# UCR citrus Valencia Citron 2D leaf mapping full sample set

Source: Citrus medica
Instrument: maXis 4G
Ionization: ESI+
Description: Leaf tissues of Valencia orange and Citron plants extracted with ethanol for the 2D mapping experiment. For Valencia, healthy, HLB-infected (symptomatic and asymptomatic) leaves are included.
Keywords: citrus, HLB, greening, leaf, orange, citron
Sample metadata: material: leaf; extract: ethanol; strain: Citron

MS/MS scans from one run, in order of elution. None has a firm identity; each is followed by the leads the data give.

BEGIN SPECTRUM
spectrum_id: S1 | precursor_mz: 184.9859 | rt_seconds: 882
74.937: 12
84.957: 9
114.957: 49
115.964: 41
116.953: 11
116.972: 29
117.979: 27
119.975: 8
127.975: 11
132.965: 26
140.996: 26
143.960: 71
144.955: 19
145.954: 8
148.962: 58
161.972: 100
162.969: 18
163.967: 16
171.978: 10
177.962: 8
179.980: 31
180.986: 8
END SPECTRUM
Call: Reads as inorganic or metal-containing ion.

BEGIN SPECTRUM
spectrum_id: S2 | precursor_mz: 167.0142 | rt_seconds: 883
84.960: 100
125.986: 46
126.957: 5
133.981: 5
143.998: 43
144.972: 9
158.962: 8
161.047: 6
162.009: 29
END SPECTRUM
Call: Reads as manganese adduct ion (MnC6H10NO+).

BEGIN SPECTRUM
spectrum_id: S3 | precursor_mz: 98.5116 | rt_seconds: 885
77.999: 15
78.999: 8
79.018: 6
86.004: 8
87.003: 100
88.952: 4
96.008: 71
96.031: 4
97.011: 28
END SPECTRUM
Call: No annotation.

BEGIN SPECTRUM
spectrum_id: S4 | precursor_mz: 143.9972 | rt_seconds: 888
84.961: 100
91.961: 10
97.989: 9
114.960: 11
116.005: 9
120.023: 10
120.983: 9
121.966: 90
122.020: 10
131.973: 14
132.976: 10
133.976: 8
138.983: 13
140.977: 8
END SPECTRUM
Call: Reads as inorganic or metal-containing ion.

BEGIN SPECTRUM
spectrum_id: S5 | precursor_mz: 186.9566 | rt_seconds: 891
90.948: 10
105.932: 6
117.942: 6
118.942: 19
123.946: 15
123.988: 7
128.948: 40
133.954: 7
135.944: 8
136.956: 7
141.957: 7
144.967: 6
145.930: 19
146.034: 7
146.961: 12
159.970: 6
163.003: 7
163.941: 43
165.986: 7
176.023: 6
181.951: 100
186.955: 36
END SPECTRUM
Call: Reads as inorganic or metal-containing ion. This scan alone may not settle the call.

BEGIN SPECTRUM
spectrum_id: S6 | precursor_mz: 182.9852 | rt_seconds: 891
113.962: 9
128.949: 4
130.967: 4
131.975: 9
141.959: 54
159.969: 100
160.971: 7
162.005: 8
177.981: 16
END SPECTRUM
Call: Reads as inorganic or metal-containing ion.

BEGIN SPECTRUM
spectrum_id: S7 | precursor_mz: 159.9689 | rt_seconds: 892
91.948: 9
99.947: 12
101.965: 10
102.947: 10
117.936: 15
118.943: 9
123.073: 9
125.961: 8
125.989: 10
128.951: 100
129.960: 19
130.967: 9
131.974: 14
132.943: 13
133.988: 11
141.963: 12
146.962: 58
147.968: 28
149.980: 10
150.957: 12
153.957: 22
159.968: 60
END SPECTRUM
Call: Reads as inorganic or metal-containing ion. This scan alone may not settle the call.

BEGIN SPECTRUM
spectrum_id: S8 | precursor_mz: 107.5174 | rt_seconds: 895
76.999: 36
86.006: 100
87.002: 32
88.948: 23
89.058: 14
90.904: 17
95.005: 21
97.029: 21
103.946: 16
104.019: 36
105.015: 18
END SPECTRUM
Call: Unassigned.

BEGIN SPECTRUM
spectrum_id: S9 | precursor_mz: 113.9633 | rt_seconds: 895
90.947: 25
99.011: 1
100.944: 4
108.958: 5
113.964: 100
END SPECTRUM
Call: Reads as inorganic or metal-containing ion.

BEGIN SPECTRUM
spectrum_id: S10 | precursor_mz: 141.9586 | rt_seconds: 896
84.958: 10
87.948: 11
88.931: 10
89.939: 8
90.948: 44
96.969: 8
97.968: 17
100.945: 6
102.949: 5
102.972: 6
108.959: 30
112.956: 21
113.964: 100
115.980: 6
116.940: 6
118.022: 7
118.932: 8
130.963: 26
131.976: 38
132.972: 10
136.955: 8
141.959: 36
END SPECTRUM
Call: Reads as inorganic or metal-containing ion.

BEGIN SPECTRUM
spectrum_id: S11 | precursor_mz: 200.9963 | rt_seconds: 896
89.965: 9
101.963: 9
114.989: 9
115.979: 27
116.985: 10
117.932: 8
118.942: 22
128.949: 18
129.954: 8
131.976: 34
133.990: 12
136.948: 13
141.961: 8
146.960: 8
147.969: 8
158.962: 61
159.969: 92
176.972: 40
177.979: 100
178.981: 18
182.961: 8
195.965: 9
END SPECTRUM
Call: Reads as inorganic or metal-containing ion.

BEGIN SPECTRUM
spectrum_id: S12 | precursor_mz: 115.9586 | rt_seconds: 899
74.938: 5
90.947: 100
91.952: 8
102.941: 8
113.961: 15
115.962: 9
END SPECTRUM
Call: Reads as inorganic or metal-containing ion. This scan alone may not settle the call.
